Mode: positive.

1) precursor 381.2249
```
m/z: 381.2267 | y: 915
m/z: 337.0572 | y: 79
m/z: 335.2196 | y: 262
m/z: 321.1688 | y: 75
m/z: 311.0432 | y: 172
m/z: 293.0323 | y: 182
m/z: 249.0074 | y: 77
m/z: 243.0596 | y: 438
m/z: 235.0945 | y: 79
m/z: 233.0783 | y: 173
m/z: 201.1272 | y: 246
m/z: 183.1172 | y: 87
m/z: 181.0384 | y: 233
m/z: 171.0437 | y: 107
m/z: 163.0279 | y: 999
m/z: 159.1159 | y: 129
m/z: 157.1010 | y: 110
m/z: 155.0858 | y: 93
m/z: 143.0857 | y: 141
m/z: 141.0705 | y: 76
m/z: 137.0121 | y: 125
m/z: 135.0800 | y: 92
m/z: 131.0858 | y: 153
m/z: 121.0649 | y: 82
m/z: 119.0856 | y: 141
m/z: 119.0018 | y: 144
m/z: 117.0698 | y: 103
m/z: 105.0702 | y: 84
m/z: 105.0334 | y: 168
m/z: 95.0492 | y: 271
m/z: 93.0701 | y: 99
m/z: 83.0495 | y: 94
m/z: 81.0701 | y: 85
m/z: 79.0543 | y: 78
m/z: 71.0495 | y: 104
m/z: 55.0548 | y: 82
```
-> Mass differences fit CH2O2 to 335.2196. By mass alone: 157.1010 C12H13+, 155.0858 C12H11+, 143.0857 C11H11+, 141.0705 C11H9+, 131.0858 C10H11+, 121.0649 C8H9O+, 119.0856 C9H11+, 117.0698 C9H9+, 105.0702 C8H9+, 95.0492 C6H7O+, 93.0701 C7H9+, 83.0495 C5H7O+, 81.0701 C6H9+, 79.0543 C6H7+, 71.0495 C4H7O+, 55.0548 C4H7+. It comes off at 4.2 min.

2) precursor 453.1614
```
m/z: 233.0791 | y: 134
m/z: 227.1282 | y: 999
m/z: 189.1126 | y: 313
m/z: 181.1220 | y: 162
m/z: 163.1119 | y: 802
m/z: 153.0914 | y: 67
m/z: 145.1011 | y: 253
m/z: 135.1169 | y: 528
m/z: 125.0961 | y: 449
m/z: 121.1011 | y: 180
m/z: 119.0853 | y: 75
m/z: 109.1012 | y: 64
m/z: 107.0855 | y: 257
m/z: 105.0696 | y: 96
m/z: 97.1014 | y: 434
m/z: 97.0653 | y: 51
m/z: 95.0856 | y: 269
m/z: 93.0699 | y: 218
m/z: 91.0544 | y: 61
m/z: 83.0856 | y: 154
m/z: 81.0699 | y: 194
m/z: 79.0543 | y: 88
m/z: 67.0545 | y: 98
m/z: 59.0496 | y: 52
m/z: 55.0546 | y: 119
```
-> Ion formula probably C22H26N2NaO7+. It comes off at 4.3 min.
Peaks: m/z 233.0791 C11H14NaO4+; m/z 227.1282 C12H19O4+; m/z 189.1126 C9H17O4+; m/z 181.1220 C11H17O2+; m/z 163.1119 C11H15O+; m/z 153.0914 C9H13O2+; m/z 145.1011 C11H13+; m/z 135.1169 C10H15+; m/z 125.0961 C8H13O+; m/z 121.1011 C9H13+; m/z 119.0853 C9H11+; m/z 109.1012 C8H13+; m/z 107.0855 C8H11+; m/z 105.0696 C8H9+; m/z 97.1014 C7H13+; m/z 97.0653 C6H9O+; m/z 95.0856 C7H11+; m/z 93.0699 C7H9+; m/z 91.0544 C7H7+; m/z 83.0856 C6H11+; m/z 81.0699 C6H9+; m/z 79.0543 C6H7+; m/z 67.0545 C5H7+; m/z 59.0496 C3H7O+; m/z 55.0546 C4H7+

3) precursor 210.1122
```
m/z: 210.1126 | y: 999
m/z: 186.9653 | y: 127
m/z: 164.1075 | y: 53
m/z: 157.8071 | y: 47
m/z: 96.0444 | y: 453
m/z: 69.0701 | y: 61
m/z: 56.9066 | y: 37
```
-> Ion formula probably C11H16NO3+. It comes off at 1.1 min.
Possible structures for C11H15NO3 [M+H]+ (probability): 6-(4-oxo-1-pyridinyl)hexanoic acid, O=C(O)CCCCCn1ccc(=O)cc1: 11%; 6-pyridin-3-yloxyhexanoic acid, O=C(O)CCCCCOc1cccnc1: 5%; something else: 84%
Peaks: m/z 210.1126 C11H16NO3+ (precursor); m/z 164.1075 C10H14NO+ loss of CH2O2; m/z 96.0444 C5H6NO+; m/z 69.0701 C5H9+

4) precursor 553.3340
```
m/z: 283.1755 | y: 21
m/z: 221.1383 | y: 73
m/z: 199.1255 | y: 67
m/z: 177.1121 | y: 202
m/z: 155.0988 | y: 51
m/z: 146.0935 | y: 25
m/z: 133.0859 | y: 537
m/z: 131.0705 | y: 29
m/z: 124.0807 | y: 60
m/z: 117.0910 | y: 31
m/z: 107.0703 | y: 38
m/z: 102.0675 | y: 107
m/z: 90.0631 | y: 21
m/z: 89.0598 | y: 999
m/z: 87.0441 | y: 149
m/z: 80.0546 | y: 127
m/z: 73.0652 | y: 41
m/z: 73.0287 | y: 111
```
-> Ion formula probably C28H50NaO9+. This spectrum alone may not be enough to confirm it. It comes off at 3.3 min.
Peaks: m/z 221.1383 C10H21O5+; m/z 177.1121 C8H17O4+; m/z 133.0859 C6H13O3+; m/z 89.0598 C4H9O2+; m/z 87.0441 C4H7O2+; m/z 73.0652 C4H9O+; m/z 73.0287 C3H5O2+

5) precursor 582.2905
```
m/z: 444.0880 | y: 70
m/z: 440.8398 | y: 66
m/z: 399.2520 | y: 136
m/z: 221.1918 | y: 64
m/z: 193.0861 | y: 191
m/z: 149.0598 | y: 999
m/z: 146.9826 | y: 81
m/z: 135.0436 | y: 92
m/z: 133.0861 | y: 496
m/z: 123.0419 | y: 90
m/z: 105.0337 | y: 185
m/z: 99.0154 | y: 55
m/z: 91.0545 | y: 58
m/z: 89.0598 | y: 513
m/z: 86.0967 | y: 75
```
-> Ion formula probably C29H44NO11+. It comes off at 4.4 min.
Peaks: m/z 399.2520 C25H35O4+; m/z 193.0861 C11H13O3+; m/z 149.0598 C9H9O2+; m/z 135.0436 C8H7O2+; m/z 133.0861 C6H13O3+; m/z 105.0337 C7H5O+; m/z 91.0545 C7H7+; m/z 89.0598 C4H9O2+

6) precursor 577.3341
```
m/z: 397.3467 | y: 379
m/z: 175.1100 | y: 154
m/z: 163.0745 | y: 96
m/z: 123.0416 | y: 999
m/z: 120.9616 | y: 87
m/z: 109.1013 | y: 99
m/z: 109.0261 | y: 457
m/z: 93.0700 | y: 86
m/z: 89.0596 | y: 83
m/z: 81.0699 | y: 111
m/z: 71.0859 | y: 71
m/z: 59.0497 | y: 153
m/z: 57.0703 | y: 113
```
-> Tentative formulas, best first: C30H50NaO9+ (score 0.51, explains 89%). The first would be C30H50O9 as [M+Na]+. If C30H50NaO9+: peaks explained: 397.3467 C28H45O+, 175.1100 C10H16NaO+, 163.0745 C10H11O2+, 123.0416 C5H8NaO2+, 109.1013 C8H13+, 109.0261 C4H6NaO2+, 93.0700 C7H9+, 89.0596 C4H9O2+, 81.0699 C6H9+, 71.0859 C5H11+, 59.0497 C3H7O+, 57.0703 C4H9+. It comes off at 6.1 min.

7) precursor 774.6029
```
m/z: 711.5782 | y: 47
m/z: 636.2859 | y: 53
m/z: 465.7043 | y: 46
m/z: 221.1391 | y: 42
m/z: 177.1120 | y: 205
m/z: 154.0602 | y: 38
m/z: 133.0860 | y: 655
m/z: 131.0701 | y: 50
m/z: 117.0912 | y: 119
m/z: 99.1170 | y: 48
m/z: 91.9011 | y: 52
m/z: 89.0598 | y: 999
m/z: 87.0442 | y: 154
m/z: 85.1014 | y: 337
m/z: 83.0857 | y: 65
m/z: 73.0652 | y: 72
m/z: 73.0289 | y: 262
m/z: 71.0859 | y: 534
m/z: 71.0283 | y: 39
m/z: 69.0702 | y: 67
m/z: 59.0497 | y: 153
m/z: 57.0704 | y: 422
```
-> By mass alone: 133.0860 C6H13O3+, 117.0912 C6H13O2+, 89.0598 C4H9O2+, 87.0442 C4H7O2+, 85.1014 C6H13+, 83.0857 C6H11+, 73.0652 C4H9O+, 73.0289 C3H5O2+, 71.0859 C5H11+, 69.0702 C5H9+, 59.0497 C3H7O+, 57.0704 C4H9+. Commonly read as 133.0860 (polyethylene glycol unit), 89.0598 (polyethylene glycol unit), though other structures fit. It comes off at 6.1 min.

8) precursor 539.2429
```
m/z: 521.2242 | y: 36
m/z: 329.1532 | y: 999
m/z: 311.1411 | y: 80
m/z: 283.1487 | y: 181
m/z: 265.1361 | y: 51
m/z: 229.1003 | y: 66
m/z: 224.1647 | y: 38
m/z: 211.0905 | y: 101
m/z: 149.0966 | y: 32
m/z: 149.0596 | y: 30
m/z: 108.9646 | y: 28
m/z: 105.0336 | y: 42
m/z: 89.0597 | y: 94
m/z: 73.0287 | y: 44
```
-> By mass alone: 89.0597 C4H9O2+. Tentative formulas, best first: C26H39N2O8S+ (score 0.19, explains 91%). It comes off at 3.7 min.

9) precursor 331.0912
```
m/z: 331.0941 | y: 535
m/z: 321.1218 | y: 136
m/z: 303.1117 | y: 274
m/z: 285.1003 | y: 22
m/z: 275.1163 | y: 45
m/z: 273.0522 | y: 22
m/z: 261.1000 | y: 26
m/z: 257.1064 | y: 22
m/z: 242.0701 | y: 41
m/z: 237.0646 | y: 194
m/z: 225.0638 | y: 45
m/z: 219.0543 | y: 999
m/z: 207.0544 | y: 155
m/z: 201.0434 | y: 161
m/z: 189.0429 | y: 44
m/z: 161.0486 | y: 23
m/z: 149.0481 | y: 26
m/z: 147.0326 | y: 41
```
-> Reads as calcium adduct ion (CaC10H22NO7Na+). It comes off at 4.4 min.

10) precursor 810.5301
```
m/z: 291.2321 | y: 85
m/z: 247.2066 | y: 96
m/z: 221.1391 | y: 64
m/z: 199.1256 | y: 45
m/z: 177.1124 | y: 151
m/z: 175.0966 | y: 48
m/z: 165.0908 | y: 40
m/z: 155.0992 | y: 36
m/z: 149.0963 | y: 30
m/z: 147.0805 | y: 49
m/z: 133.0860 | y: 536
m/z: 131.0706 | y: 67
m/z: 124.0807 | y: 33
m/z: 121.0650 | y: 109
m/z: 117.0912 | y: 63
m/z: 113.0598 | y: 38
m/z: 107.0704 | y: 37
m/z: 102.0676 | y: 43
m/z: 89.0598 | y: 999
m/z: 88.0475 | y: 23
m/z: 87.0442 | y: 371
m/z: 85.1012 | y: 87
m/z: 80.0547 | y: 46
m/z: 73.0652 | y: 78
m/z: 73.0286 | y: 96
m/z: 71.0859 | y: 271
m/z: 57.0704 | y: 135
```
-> By mass alone: 133.0860 C6H13O3+, 131.0706 C6H11O3+, 121.0650 C8H9O+, 117.0912 C6H13O2+, 89.0598 C4H9O2+, 87.0442 C4H7O2+, 85.1012 C6H13+, 73.0652 C4H9O+, 73.0286 C3H5O2+, 71.0859 C5H11+, 57.0704 C4H9+. Commonly read as 133.0860 (polyethylene glycol unit), 89.0598 (polyethylene glycol unit), though other structures fit. It comes off at 5.4 min.

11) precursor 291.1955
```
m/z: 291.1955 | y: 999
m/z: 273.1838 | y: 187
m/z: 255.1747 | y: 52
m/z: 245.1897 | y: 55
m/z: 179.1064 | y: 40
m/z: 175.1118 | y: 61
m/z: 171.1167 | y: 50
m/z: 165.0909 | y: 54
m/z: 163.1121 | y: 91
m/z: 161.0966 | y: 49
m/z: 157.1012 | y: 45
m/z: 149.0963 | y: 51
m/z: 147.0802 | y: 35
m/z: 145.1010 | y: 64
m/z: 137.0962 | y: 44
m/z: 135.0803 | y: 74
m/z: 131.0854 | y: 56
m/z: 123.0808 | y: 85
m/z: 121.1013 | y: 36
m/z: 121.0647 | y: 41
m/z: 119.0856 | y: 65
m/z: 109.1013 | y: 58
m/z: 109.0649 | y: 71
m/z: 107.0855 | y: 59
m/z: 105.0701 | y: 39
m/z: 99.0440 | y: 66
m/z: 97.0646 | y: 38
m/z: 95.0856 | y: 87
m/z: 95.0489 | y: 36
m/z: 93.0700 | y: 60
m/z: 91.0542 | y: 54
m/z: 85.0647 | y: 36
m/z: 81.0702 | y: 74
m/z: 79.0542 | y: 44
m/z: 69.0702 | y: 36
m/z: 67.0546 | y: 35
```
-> Composition C18H27O3+; not identified further. It comes off at 3.6 min.
Peaks: m/z 291.1955 C18H27O3+ (precursor); m/z 255.1747 C18H23O+ loss of 2 H2O; m/z 245.1897 C17H25O+ loss of CH2O2; m/z 179.1064 C11H15O2+; m/z 175.1118 C12H15O+; m/z 171.1167 C13H15+; m/z 165.0909 C10H13O2+; m/z 163.1121 C11H15O+; m/z 161.0966 C11H13O+; m/z 157.1012 C12H13+; m/z 149.0963 C10H13O+; m/z 147.0802 C10H11O+; m/z 145.1010 C11H13+; m/z 137.0962 C9H13O+; m/z 135.0803 C9H11O+; m/z 131.0854 C10H11+; m/z 123.0808 C8H11O+; m/z 121.1013 C9H13+; m/z 121.0647 C8H9O+; m/z 119.0856 C9H11+; m/z 109.1013 C8H13+; m/z 109.0649 C7H9O+; m/z 107.0855 C8H11+; m/z 105.0701 C8H9+; m/z 99.0440 C5H7O2+; m/z 97.0646 C6H9O+; m/z 95.0856 C7H11+; m/z 95.0489 C6H7O+; m/z 93.0700 C7H9+; m/z 91.0542 C7H7+; m/z 85.0647 C5H9O+; m/z 81.0702 C6H9+; m/z 79.0542 C6H7+; m/z 69.0702 C5H9+; m/z 67.0546 C5H7+

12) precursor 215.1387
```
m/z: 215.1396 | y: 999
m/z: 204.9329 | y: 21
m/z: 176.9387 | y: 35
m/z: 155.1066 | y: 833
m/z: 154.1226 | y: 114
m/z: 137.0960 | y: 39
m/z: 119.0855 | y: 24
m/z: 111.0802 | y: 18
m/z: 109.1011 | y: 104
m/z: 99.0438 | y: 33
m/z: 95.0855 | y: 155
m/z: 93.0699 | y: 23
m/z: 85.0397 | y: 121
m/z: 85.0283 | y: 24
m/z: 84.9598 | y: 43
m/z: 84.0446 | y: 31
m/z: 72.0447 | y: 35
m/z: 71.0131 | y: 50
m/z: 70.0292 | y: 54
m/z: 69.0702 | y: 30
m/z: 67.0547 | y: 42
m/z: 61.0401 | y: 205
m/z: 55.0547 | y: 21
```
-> [M+H]+ of C10H18N2O3; best candidate, uncertain: Dethiobiotin, CC1NC(=O)NC1CCCCCC(=O)O. It comes off at 2.1 min.
Possible structures for C10H18N2O3 [M+H]+ (probability): Dethiobiotin, CC1NC(=O)NC1CCCCCC(=O)O: 58%; something else: 42%
Peaks: m/z 215.1396 C10H19N2O3+ (precursor); m/z 155.1066 C9H15O2+ loss of CH4N2O; m/z 154.1226 C9H16NO+ loss of CH3NO2; m/z 137.0960 C9H13O+ loss of CH6N2O2; m/z 109.1011 C8H13+; m/z 95.0855 C7H11+; m/z 85.0397 C3H5N2O+; m/z 72.0447 C3H6NO+; m/z 71.0131 C3H3O2+; m/z 70.0292 C3H4NO+; m/z 67.0547 C5H7+

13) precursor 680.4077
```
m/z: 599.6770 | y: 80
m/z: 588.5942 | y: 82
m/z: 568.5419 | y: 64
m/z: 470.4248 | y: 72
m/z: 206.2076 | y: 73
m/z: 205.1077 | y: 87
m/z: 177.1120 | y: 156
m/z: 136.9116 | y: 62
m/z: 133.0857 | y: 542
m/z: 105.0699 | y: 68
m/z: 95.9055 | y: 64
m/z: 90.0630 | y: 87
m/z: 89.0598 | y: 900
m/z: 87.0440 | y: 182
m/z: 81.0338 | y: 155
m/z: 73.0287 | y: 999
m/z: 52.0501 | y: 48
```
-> Ion C29H62NO16+, likely [M+NH4]+ of C29H58O16; structure open. Likely class: Carboxylic acids and derivatives. It comes off at 3.1 min.
Possible structures for C29H58O16 [M+NH4]+ (probability): O=COCCOCCOCCOCCOCCOCCOCCOCCOCCOCCOCCOCCOCCOCCO (in silico): 18%; O=C(O)CCOCCOCCOCCOCCOCCOCCOCCOCCOCCOCCOCCOCCOCCO: 7%; COC(=O)COCCOCCOCCOCCOCCOCCOCCOCCOCCOCCOCCOCCOCCO: 4%; something else: 71%
Peaks: m/z 205.1077 C9H17O5+; m/z 177.1120 C8H17O4+; m/z 133.0857 C6H13O3+; m/z 105.0699 C8H9+; m/z 89.0598 C4H9O2+; m/z 87.0440 C4H7O2+; m/z 81.0338 C5H5O+; m/z 73.0287 C3H5O2+

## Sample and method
Sample origin: Homo sapiens
MS platform: Q Exactive
This injection: time: day 4; extract: ethanol-water (1:1); material: skin swab; clinical group: Staphylococcus aureus device infection; treatment: bacteriophage therapy with antibiotics; method: C18 reverse phase, positive ESI, Q Exactive
Project: Bacteriophage
Tags: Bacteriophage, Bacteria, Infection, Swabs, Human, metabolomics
